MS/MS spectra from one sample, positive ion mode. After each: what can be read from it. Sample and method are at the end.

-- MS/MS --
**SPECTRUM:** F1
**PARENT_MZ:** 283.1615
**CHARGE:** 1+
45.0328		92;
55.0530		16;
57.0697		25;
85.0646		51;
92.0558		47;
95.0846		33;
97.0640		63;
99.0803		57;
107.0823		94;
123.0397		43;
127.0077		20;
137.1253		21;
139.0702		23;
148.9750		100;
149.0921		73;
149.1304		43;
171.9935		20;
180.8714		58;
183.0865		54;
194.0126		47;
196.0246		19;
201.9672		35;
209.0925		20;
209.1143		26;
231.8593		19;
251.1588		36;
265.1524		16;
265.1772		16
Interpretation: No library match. No formula scored well. Low-mass fragments fit 57.0697 C4H9+, 55.0530 C4H7+, 45.0328 C2H5O+. Observed at 8.3 min.

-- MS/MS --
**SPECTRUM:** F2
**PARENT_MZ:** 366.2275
90.9756		11;
107.0480		5 = C7H7O+;
121.0633		7;
130.0486		9 = C5H8NO3+;
130.9721		6;
142.9977		7 = C5H3O5+;
148.0046		9;
148.0596		12 = C5H10NO4+;
149.0590		6 = C9H9O2+;
171.1136		10;
203.1427		7 = C14H19O+;
208.0901		11;
219.1730		100 = C15H23O+;
220.1769		10;
221.0416		7;
241.8019		5;
262.8224		8;
272.0481		15;
284.1631		6 = C18H22NO2+;
304.8351		10;
309.1609		10;
313.1805		13 = C20H25O3+;
313.2165		9;
320.8389		13;
323.1353		6;
338.2043		7;
348.1047		12;
366.2252		9 = precursor
Interpretation: C20H32NO5+; most likely C20H31NO5 as [M+H]+. No structure assigned. Estimated probability 0.71. Observed at 8.3 min.

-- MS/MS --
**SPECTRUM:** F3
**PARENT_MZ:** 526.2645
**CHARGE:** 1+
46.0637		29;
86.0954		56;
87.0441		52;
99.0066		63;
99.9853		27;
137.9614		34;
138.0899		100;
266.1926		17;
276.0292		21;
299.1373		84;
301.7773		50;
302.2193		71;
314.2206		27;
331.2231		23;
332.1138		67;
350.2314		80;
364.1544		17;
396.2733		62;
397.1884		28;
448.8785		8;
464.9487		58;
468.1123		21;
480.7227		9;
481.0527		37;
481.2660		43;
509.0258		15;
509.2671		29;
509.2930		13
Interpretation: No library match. No formula scored well. Mass differences fit C6H8O6 to 350.2314. Low-mass fragments fit 87.0441 C4H7O2+, 86.0954 C5H12N+. Possible markers: 86.0954 (leucine or isoleucine immonium). Observed at 8.3 min.

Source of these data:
Organism or sample type: Homo sapiens
Acquired on: 6545 Q-TOF LC/MS
This injection: method: reversed-phase LC; dose: 5 uL injection
Project: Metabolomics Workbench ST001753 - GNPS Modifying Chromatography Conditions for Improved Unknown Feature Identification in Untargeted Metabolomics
